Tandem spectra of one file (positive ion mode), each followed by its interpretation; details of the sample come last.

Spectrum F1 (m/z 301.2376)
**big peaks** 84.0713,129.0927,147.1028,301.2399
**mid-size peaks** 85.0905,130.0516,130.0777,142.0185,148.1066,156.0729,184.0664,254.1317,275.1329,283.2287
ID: No confident formula. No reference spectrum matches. Retention time: 178 s.

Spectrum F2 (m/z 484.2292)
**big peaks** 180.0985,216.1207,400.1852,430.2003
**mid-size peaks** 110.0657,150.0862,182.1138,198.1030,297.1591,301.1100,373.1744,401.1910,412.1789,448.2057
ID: Mass differences fit 2 H2O to 448.2057. No confident formula. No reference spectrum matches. Retention time: 70 s.

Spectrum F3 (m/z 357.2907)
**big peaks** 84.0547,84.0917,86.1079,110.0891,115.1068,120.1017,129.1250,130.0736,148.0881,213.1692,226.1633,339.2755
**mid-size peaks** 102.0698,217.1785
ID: Fragments with one fitting formula: 120.1017 C5H14NO2+, 84.0547 C3H6N3+. No confident formula. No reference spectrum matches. Retention time: 137 s.

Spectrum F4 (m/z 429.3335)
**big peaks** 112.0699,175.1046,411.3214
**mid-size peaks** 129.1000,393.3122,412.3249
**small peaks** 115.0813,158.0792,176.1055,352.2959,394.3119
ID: Ion C23H45N2O5+, likely [M+H]+ of C23H44N2O5; structure open. Some main peaks are unassigned, so the spectrum may be mixed. Retention time: 227 s.

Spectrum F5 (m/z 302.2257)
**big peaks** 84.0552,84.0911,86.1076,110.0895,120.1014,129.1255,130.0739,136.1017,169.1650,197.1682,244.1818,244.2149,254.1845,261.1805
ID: No confident formula. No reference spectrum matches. Retention time: 137 s.

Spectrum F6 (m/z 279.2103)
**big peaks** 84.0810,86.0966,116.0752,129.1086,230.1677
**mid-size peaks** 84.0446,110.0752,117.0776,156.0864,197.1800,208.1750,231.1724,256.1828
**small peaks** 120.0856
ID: Fragments with one fitting formula: 86.0966 C5H12N+. Often a marker: 86.0966 (leucine or isoleucine immonium); isomers are possible. No confident formula. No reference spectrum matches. Retention time: 132 s.

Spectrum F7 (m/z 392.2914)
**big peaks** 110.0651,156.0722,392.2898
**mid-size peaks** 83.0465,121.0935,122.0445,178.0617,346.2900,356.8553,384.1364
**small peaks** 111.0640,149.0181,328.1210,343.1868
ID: Ion formula probably C22H38N3O3+. This scan alone may not settle the call. Some main peaks are unassigned, so the spectrum may be mixed. Retention time: 232 s.

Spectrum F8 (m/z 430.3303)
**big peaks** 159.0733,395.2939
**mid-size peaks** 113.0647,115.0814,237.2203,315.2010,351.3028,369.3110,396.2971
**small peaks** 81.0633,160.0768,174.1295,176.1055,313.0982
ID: Ion formula probably C22H44N3O5+. This scan alone may not settle the call. Retention time: 218 s.

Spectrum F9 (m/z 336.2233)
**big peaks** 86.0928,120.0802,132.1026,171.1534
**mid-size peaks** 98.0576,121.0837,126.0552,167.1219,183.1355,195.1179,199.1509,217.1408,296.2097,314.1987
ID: Fragments with one fitting formula: 132.1026 C6H14NO2+, 126.0552 C6H8NO2+, 120.0802 C8H10N+. Often a marker: 120.0802 (phenylalanine immonium); isomers are possible. No confident formula. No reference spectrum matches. Retention time: 167 s.

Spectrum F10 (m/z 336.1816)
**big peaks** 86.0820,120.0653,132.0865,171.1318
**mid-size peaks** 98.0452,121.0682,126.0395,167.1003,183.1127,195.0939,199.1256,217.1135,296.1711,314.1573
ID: Fragments with one fitting formula: 120.0653 C4H10NO3+. No confident formula. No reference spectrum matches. Retention time: 168 s.

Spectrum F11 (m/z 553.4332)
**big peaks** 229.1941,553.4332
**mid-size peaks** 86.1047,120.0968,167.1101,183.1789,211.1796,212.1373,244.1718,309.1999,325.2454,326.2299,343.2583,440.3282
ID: No confident formula. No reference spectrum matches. Retention time: 151 s.

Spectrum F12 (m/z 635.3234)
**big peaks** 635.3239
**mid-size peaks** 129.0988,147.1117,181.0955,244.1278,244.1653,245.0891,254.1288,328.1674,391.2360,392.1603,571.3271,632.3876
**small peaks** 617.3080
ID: Mass differences fit H2O to 617.3080. Fragments with one fitting formula: 147.1117 C6H15N2O2+. No confident formula. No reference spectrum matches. Retention time: 104 s.

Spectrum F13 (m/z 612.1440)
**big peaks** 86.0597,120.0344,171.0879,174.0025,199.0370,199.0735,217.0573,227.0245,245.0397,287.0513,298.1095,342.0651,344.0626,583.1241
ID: Fragments with one fitting formula: 86.0597 C4H8NO+. No confident formula. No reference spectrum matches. Retention time: 172 s.

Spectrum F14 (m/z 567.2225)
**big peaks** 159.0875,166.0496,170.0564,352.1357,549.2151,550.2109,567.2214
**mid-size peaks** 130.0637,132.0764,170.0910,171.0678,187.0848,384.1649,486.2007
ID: Ion formula probably C24H35N6O8S+. Retention time: 109 s.
Annotated peaks: 567.2214 = C24H35N6O8S+ precursor | 549.2151 = C24H33N6O7S+ (loss of H2O) | 486.2007 = C20H32N5O7S+ (loss of C4H3NO) | 171.0678 = C11H9NO+• | 170.0910 = C7H12N3O2+ | 170.0564 = C6H8N3O3+ | 166.0496 = C8H8NO3+ | 159.0875 = C5H11N4O2+ | 132.0764 = C4H10N3O2+ | 130.0637 = C9H8N+
Ranked candidates for C24H34N6O8S [M+H]+: CC(O)C(NC(=O)C(Cc1c[nH]c2ccccc12)NC(=O)C(CCS(C)=O)NC(=O)C(N)CC(N)=O)C(=O)O (in silico), p=0.05 | CC(O)C(NC(=O)C(N)Cc1c[nH]c2ccccc12)C(=O)NC(CC(N)=O)C(=O)NC(CCS(C)=O)C(=O)O (in silico), p=0.05 | not listed, p=0.90

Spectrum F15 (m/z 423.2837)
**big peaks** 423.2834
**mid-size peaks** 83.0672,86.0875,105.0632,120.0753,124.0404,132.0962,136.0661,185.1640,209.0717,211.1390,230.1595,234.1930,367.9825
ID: The ion is C21H40N2NaO5+. This ion alone may not settle the call. Retention time: 219 s.

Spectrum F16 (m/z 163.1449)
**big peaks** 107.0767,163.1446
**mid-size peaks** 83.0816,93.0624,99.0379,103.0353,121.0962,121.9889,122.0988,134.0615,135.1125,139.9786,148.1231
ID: Mass differences fit C2H4 to 135.1125. Fragments with one fitting formula: 121.0962 C4H13N2O2+. No confident formula. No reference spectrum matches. Retention time: 207 s.

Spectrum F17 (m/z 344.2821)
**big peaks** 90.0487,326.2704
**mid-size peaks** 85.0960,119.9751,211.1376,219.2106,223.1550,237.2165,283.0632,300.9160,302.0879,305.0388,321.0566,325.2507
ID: Mass differences fit H2O to 326.2704. No confident formula. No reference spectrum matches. Retention time: 248 s.

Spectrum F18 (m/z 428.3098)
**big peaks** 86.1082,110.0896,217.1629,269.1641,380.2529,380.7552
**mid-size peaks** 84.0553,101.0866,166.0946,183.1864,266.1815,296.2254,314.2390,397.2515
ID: No confident formula. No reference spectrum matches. Retention time: 137 s.

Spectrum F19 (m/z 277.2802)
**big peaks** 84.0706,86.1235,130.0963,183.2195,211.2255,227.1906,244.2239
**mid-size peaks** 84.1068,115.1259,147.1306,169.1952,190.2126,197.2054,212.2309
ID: No confident formula. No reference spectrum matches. Retention time: 143 s.

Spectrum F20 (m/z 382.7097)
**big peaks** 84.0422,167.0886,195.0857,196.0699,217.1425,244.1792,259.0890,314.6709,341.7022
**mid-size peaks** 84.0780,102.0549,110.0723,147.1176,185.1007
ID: Fragments with one fitting formula: 147.1176 C11H15+, 102.0549 C4H8NO2+. No confident formula. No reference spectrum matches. Retention time: 131 s.

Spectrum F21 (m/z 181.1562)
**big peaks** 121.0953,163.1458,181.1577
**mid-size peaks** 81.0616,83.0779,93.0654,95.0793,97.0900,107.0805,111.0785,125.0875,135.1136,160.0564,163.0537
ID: Mass differences fit H2O to 163.1458, C2H6O to 135.1136. Tentative formulas, best first: C10H22NaO+ 0.10. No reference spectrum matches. Retention time: 207 s.

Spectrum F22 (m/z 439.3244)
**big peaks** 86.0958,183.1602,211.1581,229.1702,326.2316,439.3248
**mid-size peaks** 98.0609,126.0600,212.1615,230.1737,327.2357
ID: Fragments with one fitting formula: 98.0609 C5H8NO+, 86.0958 C5H12N+. Often a marker: 86.0958 (leucine or isoleucine immonium); isomers are possible. No confident formula. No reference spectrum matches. Retention time: 152 s.

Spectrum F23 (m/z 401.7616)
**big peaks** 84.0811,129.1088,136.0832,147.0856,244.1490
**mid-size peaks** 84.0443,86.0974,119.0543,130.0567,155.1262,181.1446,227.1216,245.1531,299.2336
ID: Fragments with one fitting formula: 86.0974 C5H12N+, 84.0811 C5H10N+, 84.0443 C4H6NO+. Often a marker: 84.0811 (lysine or pipecolate immonium); isomers are possible. No confident formula. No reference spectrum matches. Retention time: 132 s.

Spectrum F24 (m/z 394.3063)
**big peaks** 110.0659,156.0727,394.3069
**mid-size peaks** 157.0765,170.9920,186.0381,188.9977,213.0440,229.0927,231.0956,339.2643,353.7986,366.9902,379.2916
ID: The ion is C22H40N3O3+. Some main peaks are unassigned, so the spectrum may be mixed. Retention time: 255 s.

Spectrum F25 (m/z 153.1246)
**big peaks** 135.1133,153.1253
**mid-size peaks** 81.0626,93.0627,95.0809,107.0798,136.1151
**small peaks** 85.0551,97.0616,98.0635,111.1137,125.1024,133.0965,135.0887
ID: Mass differences fit H2O to 135.1133, C2H2O to 111.1137, C4H8 to 97.0616. No confident formula. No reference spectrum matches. Retention time: 198 s.

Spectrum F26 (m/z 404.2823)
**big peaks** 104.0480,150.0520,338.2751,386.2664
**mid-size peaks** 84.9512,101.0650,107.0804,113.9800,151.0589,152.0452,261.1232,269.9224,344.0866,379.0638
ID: Ion formula probably C21H42NO4S+. Retention time: 270 s.

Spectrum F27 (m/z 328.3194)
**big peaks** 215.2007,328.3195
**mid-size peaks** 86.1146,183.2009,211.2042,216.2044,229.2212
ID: Tentative formulas, best first: C20H42NO2+ 0.28. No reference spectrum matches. Retention time: 140 s.

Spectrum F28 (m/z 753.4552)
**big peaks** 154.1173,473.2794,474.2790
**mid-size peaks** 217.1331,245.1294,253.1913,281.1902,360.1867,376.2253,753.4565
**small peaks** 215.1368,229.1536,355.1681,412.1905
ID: Ion formula probably C40H61N6O8+. Retention time: 217 s.
Annotated peaks: 753.4565 = C40H61N6O8+ precursor | 474.2790 = C22H40N3O8+ | 473.2794 = C30H37N2O3+ | 412.1905 = C27H26NO3+ | 376.2253 = C25H30NO2+ | 360.1867 = C14H26N5O6+ | 253.1913 = C14H25N2O2+ | 245.1294 = C14H17N2O2+ | 229.1536 = C11H21N2O3+ | 217.1331 = C13H17N2O+
Ranked candidates for C40H60N6O8 [M+H]+: CCCC(NC(=O)C1CC(OC(=O)N2CCC3=C(CC(C)C=C3)C2)CN1C(=O)C(NC(=O)NC(C(=O)C1CC1)C(C)C)C(C)(C)C)C(=O)C(=O)NC1CC1, p=0.18 | not listed, p=0.82

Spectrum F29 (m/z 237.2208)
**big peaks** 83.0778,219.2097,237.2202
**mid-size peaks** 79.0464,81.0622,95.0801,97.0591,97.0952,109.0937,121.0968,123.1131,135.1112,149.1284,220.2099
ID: The ion is C16H29O+. Some main peaks are unassigned, so the spectrum may be mixed. Retention time: 277 s.

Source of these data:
Study organism: Homo sapiens
Mass spectrometer: maXis
Extract: SPE, 100% methanol elution
Medium: tryptic soy broth
Material: culture supernatant
Method: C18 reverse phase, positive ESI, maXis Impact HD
Setting: aerobic
Strain: Pseudomonas sp. HPB0071
Title: HMP cultures full set
